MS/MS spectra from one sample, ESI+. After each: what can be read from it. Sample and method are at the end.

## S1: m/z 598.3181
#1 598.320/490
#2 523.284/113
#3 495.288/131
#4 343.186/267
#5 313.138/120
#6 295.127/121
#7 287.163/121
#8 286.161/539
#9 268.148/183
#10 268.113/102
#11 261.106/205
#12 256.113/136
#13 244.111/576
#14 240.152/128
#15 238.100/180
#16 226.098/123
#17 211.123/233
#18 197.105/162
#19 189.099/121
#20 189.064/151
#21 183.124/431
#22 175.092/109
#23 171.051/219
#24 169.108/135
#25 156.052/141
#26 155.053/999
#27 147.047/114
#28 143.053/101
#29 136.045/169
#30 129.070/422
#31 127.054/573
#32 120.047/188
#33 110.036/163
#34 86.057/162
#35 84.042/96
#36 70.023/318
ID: Losses from the precursor: C2H5NO2 to 523.284. Low-mass fragments fit 169.108 C7H13N4O+, 127.054 C10H7+. Eluted at 2.4 min.

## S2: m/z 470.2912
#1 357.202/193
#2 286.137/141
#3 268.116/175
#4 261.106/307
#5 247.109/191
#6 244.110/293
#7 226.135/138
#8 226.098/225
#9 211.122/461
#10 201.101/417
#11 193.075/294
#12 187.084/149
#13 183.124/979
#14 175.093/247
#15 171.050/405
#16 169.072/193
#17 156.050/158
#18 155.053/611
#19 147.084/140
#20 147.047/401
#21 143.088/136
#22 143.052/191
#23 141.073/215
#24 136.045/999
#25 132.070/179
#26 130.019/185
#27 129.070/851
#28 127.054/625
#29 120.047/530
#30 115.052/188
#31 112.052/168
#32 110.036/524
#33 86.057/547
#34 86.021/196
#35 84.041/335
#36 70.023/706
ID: Low-mass fragments fit 169.072 C6H9N4O2+, 127.054 C10H7+. Eluted at 2.4 min.

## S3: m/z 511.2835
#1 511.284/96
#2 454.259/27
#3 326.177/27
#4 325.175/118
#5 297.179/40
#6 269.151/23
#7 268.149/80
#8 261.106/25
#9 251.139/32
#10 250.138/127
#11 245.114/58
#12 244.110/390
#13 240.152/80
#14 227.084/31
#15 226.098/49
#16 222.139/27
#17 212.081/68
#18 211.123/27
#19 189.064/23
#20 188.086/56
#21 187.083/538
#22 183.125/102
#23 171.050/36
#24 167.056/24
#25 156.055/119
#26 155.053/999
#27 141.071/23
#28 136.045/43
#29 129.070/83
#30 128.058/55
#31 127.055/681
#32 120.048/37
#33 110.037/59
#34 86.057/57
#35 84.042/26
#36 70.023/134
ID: Low-mass fragments fit 127.055 C10H7+. Eluted at 2.3 min.

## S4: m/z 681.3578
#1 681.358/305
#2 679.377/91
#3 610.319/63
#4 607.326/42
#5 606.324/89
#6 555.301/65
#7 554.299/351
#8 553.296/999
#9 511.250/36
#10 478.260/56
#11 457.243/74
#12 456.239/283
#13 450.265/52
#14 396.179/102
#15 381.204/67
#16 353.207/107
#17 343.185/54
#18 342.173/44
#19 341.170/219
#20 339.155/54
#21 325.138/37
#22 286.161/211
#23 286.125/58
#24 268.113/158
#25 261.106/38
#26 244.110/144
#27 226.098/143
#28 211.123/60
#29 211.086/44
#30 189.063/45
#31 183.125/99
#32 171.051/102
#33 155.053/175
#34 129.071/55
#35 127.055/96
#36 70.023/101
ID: Low-mass fragments fit 127.055 C10H7+. Eluted at 2.4 min.

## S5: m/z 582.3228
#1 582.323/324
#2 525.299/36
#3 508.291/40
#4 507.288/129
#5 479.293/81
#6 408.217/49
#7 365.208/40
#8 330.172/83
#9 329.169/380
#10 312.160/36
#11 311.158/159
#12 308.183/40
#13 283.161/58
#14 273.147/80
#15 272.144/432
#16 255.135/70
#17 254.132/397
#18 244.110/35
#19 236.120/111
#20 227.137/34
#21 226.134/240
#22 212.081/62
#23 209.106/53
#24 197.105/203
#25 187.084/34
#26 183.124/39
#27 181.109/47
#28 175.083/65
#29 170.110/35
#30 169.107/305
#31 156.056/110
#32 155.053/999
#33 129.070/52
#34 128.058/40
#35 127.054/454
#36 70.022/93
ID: Losses from the precursor: C2H5NO2 to 507.288. Low-mass fragments fit 127.054 C10H7+. Eluted at 2.4 min.

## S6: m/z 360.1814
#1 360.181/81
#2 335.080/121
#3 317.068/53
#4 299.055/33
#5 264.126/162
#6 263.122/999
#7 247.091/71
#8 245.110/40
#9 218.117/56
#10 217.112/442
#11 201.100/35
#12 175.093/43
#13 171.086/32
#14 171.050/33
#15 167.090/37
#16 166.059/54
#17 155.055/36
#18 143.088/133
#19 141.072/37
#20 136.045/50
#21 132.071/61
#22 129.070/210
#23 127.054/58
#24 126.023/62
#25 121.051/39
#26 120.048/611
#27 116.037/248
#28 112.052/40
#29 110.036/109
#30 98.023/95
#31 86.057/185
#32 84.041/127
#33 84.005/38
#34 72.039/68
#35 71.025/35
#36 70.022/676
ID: Low-mass fragments fit 127.054 C10H7+, 98.023 C4H4NO2+. Eluted at 2.4 min.

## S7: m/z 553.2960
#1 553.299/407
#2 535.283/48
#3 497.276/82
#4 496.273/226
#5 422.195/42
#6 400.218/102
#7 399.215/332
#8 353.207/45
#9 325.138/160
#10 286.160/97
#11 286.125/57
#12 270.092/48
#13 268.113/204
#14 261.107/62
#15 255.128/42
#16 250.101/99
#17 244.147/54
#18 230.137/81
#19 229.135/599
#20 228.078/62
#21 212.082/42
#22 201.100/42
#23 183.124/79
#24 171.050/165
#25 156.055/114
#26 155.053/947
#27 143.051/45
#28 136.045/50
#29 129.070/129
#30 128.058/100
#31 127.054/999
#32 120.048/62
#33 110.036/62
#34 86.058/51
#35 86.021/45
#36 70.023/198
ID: Low-mass fragments fit 127.054 C10H7+. Eluted at 2.3 min.

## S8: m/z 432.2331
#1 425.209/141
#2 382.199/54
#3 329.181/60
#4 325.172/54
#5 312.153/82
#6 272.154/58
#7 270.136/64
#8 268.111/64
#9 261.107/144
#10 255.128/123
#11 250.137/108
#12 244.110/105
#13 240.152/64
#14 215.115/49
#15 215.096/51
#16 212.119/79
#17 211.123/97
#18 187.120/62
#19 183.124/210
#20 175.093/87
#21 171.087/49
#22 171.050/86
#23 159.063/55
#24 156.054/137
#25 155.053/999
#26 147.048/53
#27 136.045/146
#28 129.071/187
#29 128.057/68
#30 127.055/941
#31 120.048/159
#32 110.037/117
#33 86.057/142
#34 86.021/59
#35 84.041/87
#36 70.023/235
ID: Low-mass fragments fit 127.055 C10H7+. Eluted at 2.3 min.

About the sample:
Source: Paenibacillus
MS platform: impact HD
Preparation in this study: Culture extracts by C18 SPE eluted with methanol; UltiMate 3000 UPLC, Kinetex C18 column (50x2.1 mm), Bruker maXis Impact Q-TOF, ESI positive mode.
Run details: medium: Nutrient Broth; time: 96 h; material: bacterial culture extract
Study: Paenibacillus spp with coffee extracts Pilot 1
Tags: Paenibacillus, Coffee
